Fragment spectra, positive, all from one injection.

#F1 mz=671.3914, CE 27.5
++++ (above 70% of base peak): 671.3915 [C40H56NaO7+ (precursor)] | ++ (10-30%): 627.4016 [C39H56NaO5+ loss of CO2] | + (below 10%): 55.0551 [C4H7+], 67.0550 [C5H7+], 69.0706 [C5H9+], 79.0550 [C6H7+], 81.0705 [C6H9+], 83.0863 [C6H11+], 91.0551 [C7H7+], 93.0705 [C7H9+], 95.0860 [C7H11+], 105.0706 [C8H9+], 107.0862 [C8H11+], 109.1016 [C8H13+], 119.0858 [C9H11+], 121.1015 [C9H13+], 133.1015 [C10H13+], 135.1169 [C10H15+], 217.0469 [C10H10NaO4+], 628.4052, 668.4220
Identity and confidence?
Ion formula probably C40H56NaO7+. Likely class: Prenol lipids.

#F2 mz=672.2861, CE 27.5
++++ (above 70% of base peak): 137.0597 [C8H9O2+] | +++ (30-70%): 123.0443 [C7H7O2+], 151.0754 [C9H11O2+], 189.0910 [C12H13O2+], 313.1433 [C19H21O4+], 331.1538 [C19H23O5+] | ++ (10-30%): 85.0290 [C4H5O2+], 91.0548 [C7H7+], 111.0445 [C6H7O2+], 137.0236 [C7H5O3+], 139.0389 [C7H7O3+], 143.0856 [C11H11+], 153.0547 [C8H9O3+], 165.0912 [C10H13O2+], 171.0805 [C12H11O+], 203.1067 [C13H15O2+], 207.1017 [C12H15O3+], 221.1173 [C13H17O3+] | + (below 10%): 65.0394 [C5H5+], 69.0343 [C4H5O+], 93.0340 [C6H5O+], 105.0703 [C8H9+], 119.0493 [C8H7O+], 125.0600 [C7H9O2+], 133.0649 [C9H9O+], 151.0392 [C8H7O3+], 159.0805 [C11H11O+], 163.0761 [C10H11O2+], 177.0910 [C11H13O2+], 188.0831, 191.1068 [C12H15O2+], 314.1469, 475.1949
What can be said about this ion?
C31H46NO15+; most likely C31H42O15 as [M+NH4]+. No structure assigned.
Candidates for C31H42O15 [M+NH4]+, with the chance of each: COc1cc(C2Oc3c(OC)cc(CCCO)cc3C2COC2OC(COC3OCC(O)(CO)C3O)C(O)C(O)C2O)ccc1O (0.19); none of these (0.81)

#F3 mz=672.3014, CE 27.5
++++ (above 70% of base peak): 137.0598 [C8H9O2+], 151.0754 [C9H11O2+], 165.0912 [C10H13O2+], 493.2219 [C29H33O7+] | +++ (30-70%): 91.0548 [C7H7+], 103.0547 [C8H7+], 105.0703 [C8H9+], 133.0648 [C9H9O+], 163.0754 [C10H11O2+], 351.1587 [C22H23O4+], 369.1694 [C22H25O5+], 475.2111 [C29H31O6+] | ++ (10-30%): 79.0549 [C6H7+], 81.0706 [C6H9+], 85.0290 [C4H5O2+], 93.0705 [C7H9+], 95.0861 [C7H11+], 109.1015 [C8H13+], 119.0495 [C8H7O+], 121.1013 [C9H13+], 131.0492 [C9H7O+], 145.0651 [C10H9O+], 161.0597 [C10H9O2+], 175.0756 [C11H11O2+], 201.0913 [C13H13O2+], 203.1065 [C13H15O2+], 227.1068 [C15H15O2+], 325.1437 [C20H21O4+], 494.2265 | + (below 10%): 69.0344 [C4H5O+], 95.0498 [C6H7O+], 107.0496 [C7H7O+], 151.0393 [C8H7O3+], 189.0904 [C12H13O2+], 311.1264, 313.1432 [C19H21O4+]
Best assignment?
Ion formula probably C35H46NO12+.

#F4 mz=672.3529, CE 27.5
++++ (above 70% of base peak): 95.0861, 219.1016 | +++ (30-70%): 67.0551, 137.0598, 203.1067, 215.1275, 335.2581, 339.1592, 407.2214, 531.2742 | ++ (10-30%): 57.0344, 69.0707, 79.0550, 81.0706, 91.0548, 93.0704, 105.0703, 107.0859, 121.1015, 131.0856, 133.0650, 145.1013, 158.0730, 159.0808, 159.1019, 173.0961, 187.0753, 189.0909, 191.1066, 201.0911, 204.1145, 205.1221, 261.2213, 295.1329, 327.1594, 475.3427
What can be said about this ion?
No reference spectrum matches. Candidate ion formulas, none certain: C40H50NO8+, score 0.47. By mass alone: 159.1019 C8H15O3+, 145.1013 C11H13+, 131.0856 C10H11+, 121.1015 C9H13+, 107.0859 C8H11+, 105.0703 C8H9+, 95.0861 C7H11+, 93.0704 C7H9+, 91.0548 C7H7+, 81.0706 C6H9+. Often a marker: 91.0548 (benzyl or tropylium); isomers are possible.

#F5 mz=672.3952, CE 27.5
++++ (above 70% of base peak): 475.3058 [C28H43O6+] | +++ (30-70%): 67.0550 [C5H7+], 79.0549 [C6H7+], 81.0706 [C6H9+], 93.0704 [C7H9+] | ++ (10-30%): 55.0551 [C4H7+], 69.0707 [C5H9+], 91.0548 [C7H7+], 95.0860 [C7H11+], 105.0703 [C8H9+], 107.0859 [C8H11+], 119.0858 [C9H11+], 147.1169 [C11H15+], 149.1325 [C11H17+], 207.1380 [C13H19O2+], 269.1749 [C15H25O4+], 281.1747 [C16H25O4+], 476.3093 | + (below 10%): 57.0344 [C3H5O+], 81.0342 [C5H5O+], 83.0498 [C5H7O+], 83.0863 [C6H11+], 95.0497 [C6H7O+], 97.0653 [C6H9O+], 117.0701 [C9H9+], 121.1016 [C9H13+], 129.0703 [C10H9+], 131.0858 [C10H11+], 133.1013 [C10H13+], 135.1169 [C10H15+], 143.0856 [C11H11+], 145.1012 [C11H13+], 159.1164 [C12H15+], 171.1168 [C13H15+]
What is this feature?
C34H58NO12+; most likely C34H54O12 as [M+NH4]+. No structure assigned.

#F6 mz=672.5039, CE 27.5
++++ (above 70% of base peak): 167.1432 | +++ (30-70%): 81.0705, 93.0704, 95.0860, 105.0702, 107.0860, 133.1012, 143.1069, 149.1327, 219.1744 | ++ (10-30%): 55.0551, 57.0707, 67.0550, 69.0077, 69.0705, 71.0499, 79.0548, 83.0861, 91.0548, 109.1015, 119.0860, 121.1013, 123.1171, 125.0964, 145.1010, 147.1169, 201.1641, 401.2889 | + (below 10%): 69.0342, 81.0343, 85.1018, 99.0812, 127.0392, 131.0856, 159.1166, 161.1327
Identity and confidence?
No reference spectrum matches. Candidate ion formulas, none certain: C37H70NO9+, score 0.61. Assuming C37H70NO9+: peaks explained: 401.2889 C22H41O6+, 219.1744 C15H23O+, 201.1641 C15H21+, 167.1432 C11H19O+, 161.1327 C12H17+, 159.1166 C12H15+, 149.1327 C11H17+, 147.1169 C11H15+, 145.1010 C11H13+, 143.1069 C8H15O2+, 133.1012 C10H13+, 131.0856 C10H11+, 127.0392 C6H7O3+, 125.0964 C8H13O+, 123.1171 C9H15+, 121.1013 C9H13+, 119.0860 C9H11+, 109.1015 C8H13+, 107.0860 C8H11+, 105.0702 C8H9+, 99.0812 C6H11O+, 95.0860 C7H11+, 93.0704 C7H9+, 91.0548 C7H7+, 85.1018 C6H13+, 83.0861 C6H11+, 81.0705 C6H9+, 81.0343 C5H5O+, 79.0548 C6H7+, 71.0499 C4H7O+, 69.0705 C5H9+, 69.0342 C4H5O+, 67.0550 C5H7+, 57.0707 C4H9+, 55.0551 C4H7+.

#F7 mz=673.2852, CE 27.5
++++ (above 70% of base peak): 137.0597 [C8H9O2+], 285.1120 [C17H17O4+] | +++ (30-70%): 81.0706 [C6H9+], 91.0548 [C7H7+], 105.0703 [C8H9+], 151.0391 [C8H7O3+], 151.0754 [C9H11O2+], 161.0598 [C10H9O2+], 337.1431 [C21H21O4+], 475.2120 [C29H31O6+], 493.2217 [C29H33O7+], 511.2323 [C29H35O8+] | ++ (10-30%): 69.0343 [C4H5O+], 69.0708 [C5H9+], 79.0549 [C6H7+], 81.0342 [C5H5O+], 83.0498 [C5H7O+], 93.0705 [C7H9+], 95.0861 [C7H11+], 97.0654 [C6H9O+], 107.0860 [C8H11+], 115.0546 [C9H7+], 119.0858 [C9H11+], 121.1014 [C9H13+], 125.0599 [C7H9O2+], 133.0648 [C9H9O+], 163.0752 [C10H11O2+], 165.0912 [C10H13O2+], 199.0751 [C13H11O2+], 213.0912 [C14H13O2+], 235.0756 [C16H11O2+], 267.1019 [C17H15O3+], 309.1122 [C19H17O4+], 323.1280 [C20H19O4+], 351.1594 [C22H23O4+], 369.1713 [C22H25O5+]
What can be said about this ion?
Ion formula probably C35H45O13+.

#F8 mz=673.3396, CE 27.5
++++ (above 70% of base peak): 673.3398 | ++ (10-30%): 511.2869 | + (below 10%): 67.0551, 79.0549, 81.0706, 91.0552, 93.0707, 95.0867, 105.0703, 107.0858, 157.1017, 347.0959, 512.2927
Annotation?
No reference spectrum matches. No formula scored well. Losses from the precursor: C6H10O5 to 511.2869. By mass alone: 107.0858 C8H11+, 79.0549 C6H7+.

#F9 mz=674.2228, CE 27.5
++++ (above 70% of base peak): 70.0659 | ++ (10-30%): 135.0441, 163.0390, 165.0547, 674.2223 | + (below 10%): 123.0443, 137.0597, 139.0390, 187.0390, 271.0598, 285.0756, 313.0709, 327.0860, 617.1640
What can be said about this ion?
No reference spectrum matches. No formula scored well. By mass alone: 139.0390 C7H7O3+, 123.0443 C7H7O2+.

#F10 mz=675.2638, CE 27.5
++++ (above 70% of base peak): 151.0390 [C8H7O3+] | ++ (10-30%): 137.0597 [C8H9O2+] | + (below 10%): 111.0444 [C6H7O2+], 169.0496 [C8H9O4+], 313.0915 [C14H17O8+]
Which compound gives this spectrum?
[M+H]+ of C34H42O14; a weak lead is COc1cc(CC(CO)C(CO)Cc2ccc(OC3OC(COC(=O)c4ccc(O)c(OC)c4)C(O)C(O)C3O)c(OC)c2)ccc1O or something close to it. Likely class: Lignan glycosides.
Candidates for C34H42O14 [M+H]+, with the chance of each: COc1cc(CC(CO)C(CO)Cc2ccc(OC3OC(COC(=O)c4ccc(O)c(OC)c4)C(O)C(O)C3O)c(OC)c2)ccc1O (0.41); none of these (0.59)

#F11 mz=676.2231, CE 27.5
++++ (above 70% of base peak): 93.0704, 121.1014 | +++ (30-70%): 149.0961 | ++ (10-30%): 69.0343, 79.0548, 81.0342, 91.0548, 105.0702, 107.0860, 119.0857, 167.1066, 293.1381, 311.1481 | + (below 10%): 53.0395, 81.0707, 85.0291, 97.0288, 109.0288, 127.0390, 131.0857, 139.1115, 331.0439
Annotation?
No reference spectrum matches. Candidate ion formulas, none certain: C32H38NO15+, score 0.61. The first would be C32H34O15 as [M+NH4]+. Assuming C32H38NO15+: peaks explained: 293.1381 C16H21O5+, 167.1066 C10H15O2+, 149.0961 C10H13O+, 139.1115 C9H15O+, 131.0857 C10H11+, 127.0390 C6H7O3+, 121.1014 C9H13+, 119.0857 C9H11+, 109.0288 C6H5O2+, 107.0860 C8H11+, 105.0702 C8H9+, 97.0288 C5H5O2+, 93.0704 C7H9+, 91.0548 C7H7+, 85.0291 C4H5O2+, 81.0707 C6H9+, 81.0342 C5H5O+, 79.0548 C6H7+, 69.0343 C4H5O+, 53.0395 C4H5+.

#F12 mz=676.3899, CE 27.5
++++ (above 70% of base peak): 479.3003 [C27H43O7+] | +++ (30-70%): 67.0551 [C5H7+], 81.0342 [C5H5O+], 81.0705 [C6H9+], 93.0704 [C7H9+], 211.1328 [C12H19O3+], 269.1747 [C15H25O4+], 285.1696 [C15H25O5+] | ++ (10-30%): 55.0551 [C4H7+], 57.0344 [C3H5O+], 69.0706 [C5H9+], 79.0549 [C6H7+], 83.0497 [C5H7O+], 83.0862 [C6H11+], 85.0290 [C4H5O2+], 91.0548 [C7H7+], 95.0497 [C6H7O+], 95.0861 [C7H11+], 105.0702 [C8H9+], 107.0859 [C8H11+], 119.0857 [C9H11+], 121.1016 [C9H13+], 131.0857 [C10H11+], 133.1014 [C10H13+], 193.1224 [C12H17O2+], 267.1585 [C15H23O4+], 461.2899, 480.3036 | + (below 10%): 97.0653 [C6H9O+], 111.0808 [C7H11O+], 129.0701 [C10H9+], 147.1169 [C11H15+], 149.1326 [C11H17+], 157.1013 [C12H13+], 175.1120 [C12H15O+], 195.1379 [C12H19O2+]
Which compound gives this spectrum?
C33H58NO13+; most likely C33H54O13 as [M+NH4]+. No structure assigned.

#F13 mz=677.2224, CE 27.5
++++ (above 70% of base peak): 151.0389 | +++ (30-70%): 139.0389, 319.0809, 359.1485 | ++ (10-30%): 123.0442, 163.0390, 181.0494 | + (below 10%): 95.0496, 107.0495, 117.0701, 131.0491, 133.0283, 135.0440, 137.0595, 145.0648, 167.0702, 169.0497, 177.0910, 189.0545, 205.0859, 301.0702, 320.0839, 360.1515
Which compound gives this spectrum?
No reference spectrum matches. Candidate ion formulas, none certain: C36H37O13+, score 0.78. The first would be C36H36O13 as [M+H]+. Assuming C36H37O13+: fragments: 359.1485 C20H23O6+, 319.0809 C16H15O7+, 301.0702 C16H13O6+, 205.0859 C12H13O3+, 189.0545 C11H9O3+, 181.0494 C9H9O4+, 177.0910 C11H13O2+, 169.0497 C8H9O4+, 167.0702 C9H11O3+, 163.0390 C9H7O3+, 151.0389 C8H7O3+, 145.0648 C10H9O+, 139.0389 C7H7O3+, 137.0595 C8H9O2+, 135.0440 C8H7O2+, 133.0283 C8H5O2+, 131.0491 C9H7O+, 123.0442 C7H7O2+, 117.0701 C9H9+, 107.0495 C7H7O+, 95.0496 C6H7O+.

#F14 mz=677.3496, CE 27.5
++++ (above 70% of base peak): 677.3497 [C34H54NaO12+ (precursor)] | ++ (10-30%): 67.0550 [C5H7+], 81.0705 [C6H9+], 93.0704 [C7H9+] | + (below 10%): 55.0550 [C4H7+], 61.0292 [C2H5O2+], 69.0343 [C4H5O+], 69.0706 [C5H9+], 73.0292 [C3H5O2+], 79.0548 [C6H7+], 85.0289 [C4H5O2+], 91.0395 [C3H7O3+], 91.0547 [C7H7+], 95.0860 [C7H11+], 97.0290 [C5H5O2+], 105.0703 [C8H9+], 107.0859 [C8H11+], 109.1013 [C8H13+], 117.0701 [C9H9+], 119.0857 [C9H11+], 121.1014 [C9H13+], 131.0853 [C10H11+], 133.1013 [C10H13+], 135.1167 [C10H15+], 147.1168 [C11H15+], 149.1329 [C11H17+], 159.1162 [C12H15+], 161.1322 [C12H17+], 243.0834 [C9H16NaO6+], 243.2101 [C18H27+], 261.2211 [C18H29O+], 335.2582 [C21H35O3+], 353.2689 [C21H37O4+], 453.2097 [C21H34NaO9+], 463.3064 [C27H43O6+], 465.2097 [C22H34NaO9+]
Identity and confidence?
Ion formula probably C34H54NaO12+.

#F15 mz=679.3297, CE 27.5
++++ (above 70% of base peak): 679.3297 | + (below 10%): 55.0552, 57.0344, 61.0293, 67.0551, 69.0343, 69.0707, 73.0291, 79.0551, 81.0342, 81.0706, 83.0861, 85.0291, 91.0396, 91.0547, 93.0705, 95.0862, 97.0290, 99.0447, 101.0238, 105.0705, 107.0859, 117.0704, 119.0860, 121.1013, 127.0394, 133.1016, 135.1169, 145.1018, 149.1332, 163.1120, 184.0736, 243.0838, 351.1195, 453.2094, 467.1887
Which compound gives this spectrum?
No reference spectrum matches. No formula scored well. By mass alone: 163.1120 C11H15O+, 149.1332 C11H17+, 145.1018 C11H13+, 135.1169 C10H15+, 133.1016 C10H13+, 127.0394 C6H7O3+, 121.1013 C9H13+, 119.0860 C9H11+, 117.0704 C9H9+, 107.0859 C8H11+, 105.0705 C8H9+, 101.0238 C4H5O3+, 99.0447 C5H7O2+, 97.0290 C5H5O2+, 95.0862 C7H11+, 93.0705 C7H9+, 91.0547 C7H7+, 91.0396 C3H7O3+, 85.0291 C4H5O2+, 83.0861 C6H11+, 81.0706 C6H9+. Often a marker: 91.0547 (benzyl or tropylium); isomers are possible.

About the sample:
Source given for the study: Callistemon rigidus
Instrument: Q Exactive
Study: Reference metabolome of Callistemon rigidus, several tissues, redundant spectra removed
